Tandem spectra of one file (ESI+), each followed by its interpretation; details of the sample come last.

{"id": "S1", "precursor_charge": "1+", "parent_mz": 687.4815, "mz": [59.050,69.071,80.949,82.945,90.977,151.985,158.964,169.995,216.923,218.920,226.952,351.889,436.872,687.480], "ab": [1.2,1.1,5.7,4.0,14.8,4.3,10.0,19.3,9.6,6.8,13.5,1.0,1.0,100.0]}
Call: Low-mass fragments fit 69.071 C5H9+. Retention time: 74.9 min.

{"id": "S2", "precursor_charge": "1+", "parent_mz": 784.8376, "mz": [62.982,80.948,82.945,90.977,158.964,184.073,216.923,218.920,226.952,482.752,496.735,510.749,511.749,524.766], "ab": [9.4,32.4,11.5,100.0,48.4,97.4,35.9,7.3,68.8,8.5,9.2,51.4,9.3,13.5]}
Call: Unassigned. Retention time: 75.0 min.

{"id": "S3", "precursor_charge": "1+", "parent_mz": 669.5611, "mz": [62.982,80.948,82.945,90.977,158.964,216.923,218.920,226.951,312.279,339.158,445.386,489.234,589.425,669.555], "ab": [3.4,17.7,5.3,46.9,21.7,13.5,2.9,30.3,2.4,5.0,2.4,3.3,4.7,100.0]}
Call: Likely inorganic or metal-containing ion. Confidence 0.80. Retention time: 75.0 min.

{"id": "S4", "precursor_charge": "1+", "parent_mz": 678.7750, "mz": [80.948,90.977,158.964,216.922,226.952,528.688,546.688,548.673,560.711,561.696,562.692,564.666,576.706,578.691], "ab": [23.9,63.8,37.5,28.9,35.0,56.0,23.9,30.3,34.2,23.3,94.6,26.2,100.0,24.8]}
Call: Likely inorganic or metal-containing ion. Confidence 0.80. Retention time: 75.1 min.

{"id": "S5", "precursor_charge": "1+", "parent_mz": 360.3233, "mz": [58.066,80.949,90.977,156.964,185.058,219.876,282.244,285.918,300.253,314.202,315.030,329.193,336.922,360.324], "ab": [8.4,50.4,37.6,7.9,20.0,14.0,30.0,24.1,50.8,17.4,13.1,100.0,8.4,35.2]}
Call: Not annotated. Retention time: 75.2 min.

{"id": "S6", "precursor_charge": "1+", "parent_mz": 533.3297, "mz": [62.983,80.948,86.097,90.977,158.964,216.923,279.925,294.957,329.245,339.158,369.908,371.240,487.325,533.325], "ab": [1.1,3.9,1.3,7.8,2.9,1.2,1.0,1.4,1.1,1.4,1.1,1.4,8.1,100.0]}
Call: Mass differences fit CH2O2 to 487.325. Low-mass fragments fit 86.097 C5H12N+. Often a marker: 86.097 (leucine or isoleucine immonium); isomers are possible. Retention time: 75.5 min.

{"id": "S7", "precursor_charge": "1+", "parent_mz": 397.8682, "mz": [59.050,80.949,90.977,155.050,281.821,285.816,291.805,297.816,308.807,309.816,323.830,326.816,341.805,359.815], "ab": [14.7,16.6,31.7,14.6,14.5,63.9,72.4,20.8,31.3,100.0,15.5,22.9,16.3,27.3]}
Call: Likely inorganic or metal-containing ion. Confidence 0.80. Retention time: 75.6 min.

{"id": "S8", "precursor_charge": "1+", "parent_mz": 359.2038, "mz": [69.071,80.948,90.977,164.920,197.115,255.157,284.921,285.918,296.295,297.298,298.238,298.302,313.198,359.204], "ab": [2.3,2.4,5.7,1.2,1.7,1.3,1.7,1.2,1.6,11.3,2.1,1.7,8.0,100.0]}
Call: Mass differences fit CH2O2 to 313.198. Low-mass fragments fit 69.071 C5H9+. Retention time: 75.7 min.

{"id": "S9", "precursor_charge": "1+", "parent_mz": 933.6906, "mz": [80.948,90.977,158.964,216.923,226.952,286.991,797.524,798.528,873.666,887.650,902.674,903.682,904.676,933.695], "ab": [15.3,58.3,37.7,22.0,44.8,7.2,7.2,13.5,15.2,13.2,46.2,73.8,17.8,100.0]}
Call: Mass differences fit CH2O to 903.682, C2H6O to 887.650. Retention time: 75.8 min.

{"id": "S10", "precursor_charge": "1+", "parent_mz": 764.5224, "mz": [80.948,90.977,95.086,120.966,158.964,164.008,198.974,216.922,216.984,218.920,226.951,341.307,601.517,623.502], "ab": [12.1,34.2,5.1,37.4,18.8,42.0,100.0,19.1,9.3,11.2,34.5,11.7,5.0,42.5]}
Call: Ion formula C41H76NNaO8P+; adduct and structure open. Retention time: 75.8 min.

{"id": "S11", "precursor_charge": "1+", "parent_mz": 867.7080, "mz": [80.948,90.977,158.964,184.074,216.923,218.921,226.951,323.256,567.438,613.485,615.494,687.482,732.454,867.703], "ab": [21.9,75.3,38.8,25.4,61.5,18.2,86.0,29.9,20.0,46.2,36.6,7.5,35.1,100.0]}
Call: Ion formula C53H96NaO7+; adduct and structure open. Much of the strong signal is not assigned to this ion. Retention time: 75.8 min.

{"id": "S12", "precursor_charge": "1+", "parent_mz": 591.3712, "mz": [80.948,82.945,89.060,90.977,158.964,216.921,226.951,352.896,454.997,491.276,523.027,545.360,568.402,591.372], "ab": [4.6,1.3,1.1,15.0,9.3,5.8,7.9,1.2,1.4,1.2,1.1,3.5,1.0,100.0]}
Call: Low-mass fragments fit 89.060 C4H9O2+. Retention time: 75.9 min.

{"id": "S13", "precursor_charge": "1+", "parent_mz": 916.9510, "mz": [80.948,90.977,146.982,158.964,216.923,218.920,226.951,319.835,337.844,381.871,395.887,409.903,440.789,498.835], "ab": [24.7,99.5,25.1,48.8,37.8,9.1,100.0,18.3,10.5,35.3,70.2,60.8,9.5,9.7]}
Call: Not annotated. Retention time: 75.9 min.

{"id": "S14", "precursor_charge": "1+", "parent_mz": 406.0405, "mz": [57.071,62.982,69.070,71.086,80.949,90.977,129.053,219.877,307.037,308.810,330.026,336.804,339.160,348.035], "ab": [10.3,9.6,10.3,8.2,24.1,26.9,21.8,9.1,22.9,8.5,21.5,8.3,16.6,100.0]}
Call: Low-mass fragments fit 71.086 C5H11+, 69.070 C5H9+, 57.071 C4H9+. Retention time: 76.0 min.

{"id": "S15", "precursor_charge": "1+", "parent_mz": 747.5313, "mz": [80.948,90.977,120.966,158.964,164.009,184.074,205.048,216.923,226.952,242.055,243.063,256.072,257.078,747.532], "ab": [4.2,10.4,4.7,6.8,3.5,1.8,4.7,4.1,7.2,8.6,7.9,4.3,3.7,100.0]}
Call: No annotation. Retention time: 76.2 min.

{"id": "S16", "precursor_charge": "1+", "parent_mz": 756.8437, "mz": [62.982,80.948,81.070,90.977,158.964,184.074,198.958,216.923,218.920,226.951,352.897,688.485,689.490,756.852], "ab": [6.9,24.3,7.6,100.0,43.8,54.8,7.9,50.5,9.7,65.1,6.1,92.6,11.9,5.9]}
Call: Low-mass fragments fit 81.070 C6H9+. Retention time: 76.3 min.

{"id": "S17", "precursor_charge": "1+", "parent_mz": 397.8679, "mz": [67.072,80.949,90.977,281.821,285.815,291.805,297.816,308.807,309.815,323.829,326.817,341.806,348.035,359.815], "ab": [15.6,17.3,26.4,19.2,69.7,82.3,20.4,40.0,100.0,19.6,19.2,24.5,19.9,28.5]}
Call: Likely inorganic or metal-containing ion. Confidence 0.80. Retention time: 76.4 min.

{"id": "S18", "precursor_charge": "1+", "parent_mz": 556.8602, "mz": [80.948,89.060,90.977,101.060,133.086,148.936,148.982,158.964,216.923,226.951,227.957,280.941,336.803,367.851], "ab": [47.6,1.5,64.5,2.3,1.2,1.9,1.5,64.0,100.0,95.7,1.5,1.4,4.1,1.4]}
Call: Likely inorganic or metal-containing ion. Confidence 0.80. Retention time: 76.7 min.

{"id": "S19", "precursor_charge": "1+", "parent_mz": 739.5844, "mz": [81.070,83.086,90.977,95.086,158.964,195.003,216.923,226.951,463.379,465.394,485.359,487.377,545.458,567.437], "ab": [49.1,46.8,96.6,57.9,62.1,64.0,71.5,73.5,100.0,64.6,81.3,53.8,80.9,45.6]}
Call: Ion formula probably C45H80NaO6+. Retention time: 76.7 min.
Fragment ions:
  81.070 = C6H9+
  83.086 = C6H11+
  95.086 = C7H11+
  463.379 = C29H51O4+
  487.377 = C29H52NaO4+
  545.458 = C35H61O4+

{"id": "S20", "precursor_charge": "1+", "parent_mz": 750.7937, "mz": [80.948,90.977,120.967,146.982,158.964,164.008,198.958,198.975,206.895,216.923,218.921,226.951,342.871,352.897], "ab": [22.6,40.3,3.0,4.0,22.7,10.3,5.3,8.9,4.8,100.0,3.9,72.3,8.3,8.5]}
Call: Likely salt cluster ion: C9H9O18Cl2Na12+. Confidence 0.92. Retention time: 76.8 min.

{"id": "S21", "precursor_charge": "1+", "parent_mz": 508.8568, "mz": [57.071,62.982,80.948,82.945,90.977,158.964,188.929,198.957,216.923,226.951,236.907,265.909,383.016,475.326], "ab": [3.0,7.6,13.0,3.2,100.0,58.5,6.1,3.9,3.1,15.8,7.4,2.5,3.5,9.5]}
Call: Likely inorganic or metal-containing ion. Confidence 0.80. Retention time: 76.8 min.

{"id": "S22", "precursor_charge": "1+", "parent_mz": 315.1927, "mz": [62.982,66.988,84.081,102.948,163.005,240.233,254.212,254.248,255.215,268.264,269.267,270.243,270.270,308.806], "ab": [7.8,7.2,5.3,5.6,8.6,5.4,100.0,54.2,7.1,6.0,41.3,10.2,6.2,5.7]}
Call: Low-mass fragments fit 84.081 C5H10N+. Retention time: 77.1 min.

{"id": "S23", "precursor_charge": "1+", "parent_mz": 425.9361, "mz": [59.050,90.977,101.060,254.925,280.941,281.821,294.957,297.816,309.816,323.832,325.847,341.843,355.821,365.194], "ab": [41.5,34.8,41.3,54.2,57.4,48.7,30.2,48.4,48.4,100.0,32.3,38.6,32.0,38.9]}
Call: Likely inorganic or metal-containing ion. Confidence 0.80. Retention time: 77.2 min.

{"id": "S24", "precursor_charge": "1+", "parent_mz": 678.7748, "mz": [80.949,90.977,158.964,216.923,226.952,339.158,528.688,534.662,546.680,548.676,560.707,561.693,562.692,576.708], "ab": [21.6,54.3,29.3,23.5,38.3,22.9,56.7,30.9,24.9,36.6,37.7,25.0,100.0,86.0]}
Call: Likely inorganic or metal-containing ion. Confidence 0.80. Retention time: 77.3 min.

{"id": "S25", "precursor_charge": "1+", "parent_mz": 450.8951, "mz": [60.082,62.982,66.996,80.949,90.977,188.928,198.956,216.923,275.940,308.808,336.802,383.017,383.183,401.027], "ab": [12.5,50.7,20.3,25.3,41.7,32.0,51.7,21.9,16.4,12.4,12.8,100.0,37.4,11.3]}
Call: Likely inorganic or metal-containing ion. Confidence 0.80. Retention time: 77.5 min.

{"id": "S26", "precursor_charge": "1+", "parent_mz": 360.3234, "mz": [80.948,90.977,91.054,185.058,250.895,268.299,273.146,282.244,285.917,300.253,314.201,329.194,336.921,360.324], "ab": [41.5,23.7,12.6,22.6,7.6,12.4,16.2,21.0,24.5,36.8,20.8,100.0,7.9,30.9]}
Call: Low-mass fragments fit 91.054 C7H7+. Retention time: 77.6 min.

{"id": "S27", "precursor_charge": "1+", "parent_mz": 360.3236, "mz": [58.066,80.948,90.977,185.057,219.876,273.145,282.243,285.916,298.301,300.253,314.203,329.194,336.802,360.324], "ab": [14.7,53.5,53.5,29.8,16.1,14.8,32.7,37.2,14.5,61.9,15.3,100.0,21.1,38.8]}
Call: Unassigned. Retention time: 78.0 min.

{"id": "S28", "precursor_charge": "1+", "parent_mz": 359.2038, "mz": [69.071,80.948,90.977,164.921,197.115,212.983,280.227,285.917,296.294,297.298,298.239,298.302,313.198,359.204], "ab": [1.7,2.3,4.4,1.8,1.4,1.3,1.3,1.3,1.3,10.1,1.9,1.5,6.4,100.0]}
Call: Mass differences fit CH2O2 to 313.198. Low-mass fragments fit 69.071 C5H9+. Retention time: 78.1 min.

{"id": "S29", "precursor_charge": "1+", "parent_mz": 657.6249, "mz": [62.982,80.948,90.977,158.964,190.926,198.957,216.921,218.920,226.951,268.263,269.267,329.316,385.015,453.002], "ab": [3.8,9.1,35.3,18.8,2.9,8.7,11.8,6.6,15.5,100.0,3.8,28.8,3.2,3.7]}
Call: Ion formula probably C38H81N4O4+. Retention time: 78.3 min.

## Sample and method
Organism or sample type: Bathymodiolus brooksi
MS platform: Q Exactive
Preparation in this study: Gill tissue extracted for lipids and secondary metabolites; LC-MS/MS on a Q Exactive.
Material: gill tissue
Study: Bathymodiolus comp
MassIVE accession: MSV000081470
